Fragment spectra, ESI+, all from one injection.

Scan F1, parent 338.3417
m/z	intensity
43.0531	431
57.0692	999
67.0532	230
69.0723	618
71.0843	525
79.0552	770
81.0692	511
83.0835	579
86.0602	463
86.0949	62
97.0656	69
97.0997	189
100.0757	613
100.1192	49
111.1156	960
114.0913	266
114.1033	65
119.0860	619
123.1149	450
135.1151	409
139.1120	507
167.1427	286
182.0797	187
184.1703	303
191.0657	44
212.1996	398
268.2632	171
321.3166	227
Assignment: Tentatively the lipid FA 22:1 amide (C22H43NO, [M+H]+). tR 14.2 min.

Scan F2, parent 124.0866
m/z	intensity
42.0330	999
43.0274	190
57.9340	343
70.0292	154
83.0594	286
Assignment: Likely formula C6H9N3 ([M+H]+, ion C6H10N3+). This scan alone may not settle the call. tR 14.3 min.
Ranked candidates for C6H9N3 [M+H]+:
2,4,6-trimethyl-1,3,5-triazine, Cc1nc(C)nc(C)n1: 14%
Cyanomethine, Cc1cc(N)nc(C)n1: 8%
2,5-dimethylpyrimidin-4-amine, Cc1ncc(C)c(N)n1: 3%
something else: 75%
Assigned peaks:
42.0330 C2H4N+
83.0594 C4H7N2+

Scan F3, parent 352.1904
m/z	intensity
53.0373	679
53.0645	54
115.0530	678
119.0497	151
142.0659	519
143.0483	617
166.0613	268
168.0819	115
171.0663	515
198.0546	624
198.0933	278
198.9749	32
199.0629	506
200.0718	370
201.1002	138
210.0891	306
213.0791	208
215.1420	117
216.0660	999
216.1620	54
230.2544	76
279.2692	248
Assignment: Best ion formula, uncertain: C22H26NO3+. tR 14.4 min.
Assigned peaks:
119.0497 C8H7O+
142.0659 C10H8N+
143.0483 C10H7O+
166.0613 C9H10O3+•
198.0546 C12H8NO2+
199.0629 C12H9NO2+•
213.0791 C13H11NO2+•
215.1420 C15H19O+
216.0660 C12H10NO3+

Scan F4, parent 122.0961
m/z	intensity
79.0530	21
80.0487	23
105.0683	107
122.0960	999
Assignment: The ion is C8H12N+. This scan alone may not settle the call. tR 14.2 min.

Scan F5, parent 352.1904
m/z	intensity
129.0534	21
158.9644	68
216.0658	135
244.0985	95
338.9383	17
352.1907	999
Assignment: Best ion formula, uncertain: C22H26NO3+. tR 14.3 min.

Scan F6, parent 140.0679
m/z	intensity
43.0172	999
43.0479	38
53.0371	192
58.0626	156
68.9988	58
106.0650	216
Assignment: Likely formula C5H11NO2 ([M+Na]+, ion C5H11NNaO2+). This scan alone may not settle the call. tR 14.2 min.
Ranked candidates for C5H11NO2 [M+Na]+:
VALINE, CC(C)C(N)C(=O)O: 23%
Amyl nitrite, CC(C)CCON=O: 3%
Isovaline, CCC(C)(N)C(=O)O: 3%
something else: 71%
Assigned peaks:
43.0172 C2H3O+

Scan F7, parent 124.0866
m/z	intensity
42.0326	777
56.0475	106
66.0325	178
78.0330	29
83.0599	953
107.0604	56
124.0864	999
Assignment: The ion is C6H10N3+. This scan alone may not settle the call. tR 14.4 min.

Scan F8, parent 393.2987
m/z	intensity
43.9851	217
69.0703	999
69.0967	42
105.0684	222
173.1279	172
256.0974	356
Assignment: Best ion formula, uncertain: C24H41O4+. This scan alone may not settle the call. tR 14.4 min.
Assigned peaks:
69.0703 C5H9+

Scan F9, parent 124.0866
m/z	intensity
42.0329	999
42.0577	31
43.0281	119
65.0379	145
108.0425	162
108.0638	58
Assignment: Tentatively 3,3'-Iminobispropanenitrile, N#CCCNCCC#N (C6H9N3, [M+H]+). This scan alone may not settle the call. tR 14.4 min.
Ranked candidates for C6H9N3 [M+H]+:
3,3'-Iminobispropanenitrile, N#CCCNCCC#N: 59%
2,5-dimethylpyrimidin-4-amine, Cc1ncc(C)c(N)n1: 8%
2,4,6-trimethyl-1,3,5-triazine, Cc1nc(C)nc(C)n1: 5%
something else: 28%
Assigned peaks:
42.0329 C2H4N+
65.0379 C5H5+

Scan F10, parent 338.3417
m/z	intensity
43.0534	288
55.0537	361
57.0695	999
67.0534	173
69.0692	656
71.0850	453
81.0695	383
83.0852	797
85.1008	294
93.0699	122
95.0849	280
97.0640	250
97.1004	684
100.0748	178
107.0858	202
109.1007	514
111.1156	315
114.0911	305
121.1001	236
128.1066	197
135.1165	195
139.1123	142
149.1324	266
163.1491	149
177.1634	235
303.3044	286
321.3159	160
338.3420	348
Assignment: Likely formula C22H43NO ([M+H]+, ion C22H44NO+). Class: Fatty Acyls. tR 14.1 min.
Assigned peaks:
43.0534 C3H7+
55.0537 C4H7+
57.0695 C4H9+
67.0534 C5H7+
69.0692 C5H9+
71.0850 C5H11+
81.0695 C6H9+
83.0852 C6H11+
85.1008 C6H13+
93.0699 C7H9+
95.0849 C7H11+
97.0640 C6H9O+
97.1004 C7H13+
100.0748 C5H10NO+
107.0858 C8H11+
109.1007 C8H13+
114.0911 C6H12NO+
121.1001 C9H13+
128.1066 C7H14NO+
135.1165 C10H15+
139.1123 C9H15O+
149.1324 C11H17+
177.1634 C13H21+
303.3044 C22H39+
321.3159 C22H41O+
338.3420 precursor

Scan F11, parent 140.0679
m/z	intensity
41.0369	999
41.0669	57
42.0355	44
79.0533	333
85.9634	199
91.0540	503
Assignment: Best ion formula, uncertain: C5H11NNaO2+. This scan alone may not settle the call. Some main peaks are unassigned, so the spectrum may be mixed. tR 14.5 min.

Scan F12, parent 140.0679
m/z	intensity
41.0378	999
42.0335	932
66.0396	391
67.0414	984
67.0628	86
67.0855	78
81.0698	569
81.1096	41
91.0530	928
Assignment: Best ion formula, uncertain: C5H11NNaO2+. This scan alone may not settle the call. tR 14.2 min.
Assigned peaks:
41.0378 C3H5+
42.0335 C2H4N+

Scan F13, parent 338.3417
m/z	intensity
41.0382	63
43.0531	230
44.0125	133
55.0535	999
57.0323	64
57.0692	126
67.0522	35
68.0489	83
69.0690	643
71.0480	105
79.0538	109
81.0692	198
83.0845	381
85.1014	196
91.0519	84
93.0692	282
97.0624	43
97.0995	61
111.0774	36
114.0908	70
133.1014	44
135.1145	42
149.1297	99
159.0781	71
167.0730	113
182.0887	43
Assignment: Likely formula C22H43NO ([M+H]+, ion C22H44NO+). Class: Fatty Acyls. tR 14.2 min.
Assigned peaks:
41.0382 C3H5+
44.0125 CH2NO+
55.0535 C4H7+
57.0692 C4H9+
68.0489 C4H6N+
69.0690 C5H9+
79.0538 C6H7+
81.0692 C6H9+
83.0845 C6H11+
85.1014 C6H13+
93.0692 C7H9+
114.0908 C6H12NO+
133.1014 C10H13+

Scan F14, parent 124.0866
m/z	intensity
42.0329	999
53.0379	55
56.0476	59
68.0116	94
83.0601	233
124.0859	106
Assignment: Likely formula C6H9N3 ([M+H]+, ion C6H10N3+). This scan alone may not settle the call. tR 14.1 min.
Ranked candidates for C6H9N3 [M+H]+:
2,4,6-trimethyl-1,3,5-triazine, Cc1nc(C)nc(C)n1: 28%
something else: 72%
Assigned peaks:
42.0329 C2H4N+
53.0379 C4H5+
83.0601 C4H7N2+
124.0859 precursor

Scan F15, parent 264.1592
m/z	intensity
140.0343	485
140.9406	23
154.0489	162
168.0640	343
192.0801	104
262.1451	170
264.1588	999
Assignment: Likely formula C15H21NO3 ([M+H]+, ion C15H22NO3+). This scan alone may not settle the call. tR 14.3 min.
Ranked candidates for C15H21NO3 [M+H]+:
Pyridoxatin, C=CC1CC(C)CC(C)C1c1c(O)ccn(O)c1=O: 21%
C=CC1CC(C)CC(C)C1c1c(O)n(O)ccc1=O: 3%
something else: 76%
Assigned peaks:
140.0343 C6H6NO3+
154.0489 C7H8NO3+
264.1588 precursor

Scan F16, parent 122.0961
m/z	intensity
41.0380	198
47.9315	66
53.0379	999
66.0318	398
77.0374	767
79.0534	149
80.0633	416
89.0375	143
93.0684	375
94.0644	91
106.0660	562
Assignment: The ion is C8H12N+. This scan alone may not settle the call. tR 14.4 min.

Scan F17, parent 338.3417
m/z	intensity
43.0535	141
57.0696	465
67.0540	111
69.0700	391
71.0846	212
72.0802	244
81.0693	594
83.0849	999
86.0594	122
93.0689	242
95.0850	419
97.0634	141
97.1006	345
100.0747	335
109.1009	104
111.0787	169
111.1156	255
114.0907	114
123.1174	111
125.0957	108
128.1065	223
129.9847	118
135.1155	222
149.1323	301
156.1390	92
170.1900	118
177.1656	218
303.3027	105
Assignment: Tentatively the lipid FA 22:1 amide (C22H43NO, [M+H]+). tR 14.2 min.
Assigned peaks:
43.0535 C3H7+
57.0696 C4H9+
67.0540 C5H7+
69.0700 C5H9+
71.0846 C5H11+
72.0802 C4H10N+
81.0693 C6H9+
83.0849 C6H11+
86.0594 C4H8NO+
93.0689 C7H9+
95.0850 C7H11+
97.1006 C7H13+
100.0747 C5H10NO+
109.1009 C8H13+
114.0907 C6H12NO+
123.1174 C9H15+
125.0957 C8H13O+
128.1065 C7H14NO+
149.1323 C11H17+
156.1390 C9H18NO+
170.1900 C11H24N+

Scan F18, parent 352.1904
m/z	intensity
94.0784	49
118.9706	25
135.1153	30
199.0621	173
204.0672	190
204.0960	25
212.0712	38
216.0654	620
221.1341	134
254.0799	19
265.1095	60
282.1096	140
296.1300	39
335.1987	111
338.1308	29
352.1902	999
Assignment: Best ion formula, uncertain: C22H26NO3+. tR 14.2 min.
Assigned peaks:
199.0621 C12H9NO2+•
212.0712 C13H10NO2+
216.0654 C12H10NO3+
352.1902 precursor

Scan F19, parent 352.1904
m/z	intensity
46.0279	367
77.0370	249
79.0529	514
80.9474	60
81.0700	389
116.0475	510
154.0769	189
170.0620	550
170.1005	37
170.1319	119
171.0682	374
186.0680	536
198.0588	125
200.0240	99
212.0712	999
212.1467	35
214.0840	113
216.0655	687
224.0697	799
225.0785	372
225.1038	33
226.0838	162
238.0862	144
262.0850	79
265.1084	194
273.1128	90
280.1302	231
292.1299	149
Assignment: Best ion formula, uncertain: C22H26NO3+. tR 14.2 min.
Assigned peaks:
46.0279 CH4NO+
81.0700 C6H9+
154.0769 C12H10+•
171.0682 C11H9NO+•
186.0680 C12H10O2+•
212.0712 C13H10NO2+
216.0655 C12H10NO3+
224.0697 C14H10NO2+
225.0785 C14H11NO2+•
238.0862 C15H12NO2+
265.1084 C17H15NO2+•

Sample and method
Sample origin: Aspergillus section Flavi
Mass spectrometer: Agilent Quadrupole Time-of-Flight LC/MS
Study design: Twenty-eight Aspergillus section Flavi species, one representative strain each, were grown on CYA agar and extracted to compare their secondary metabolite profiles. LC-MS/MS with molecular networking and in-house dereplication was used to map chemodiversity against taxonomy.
Sample metadata: material: agar culture plugs; medium: Czapek yeast agar (CYA); time: 7 days; extract: isopropanol:ethyl acetate (1:3) with 1% formic acid
Data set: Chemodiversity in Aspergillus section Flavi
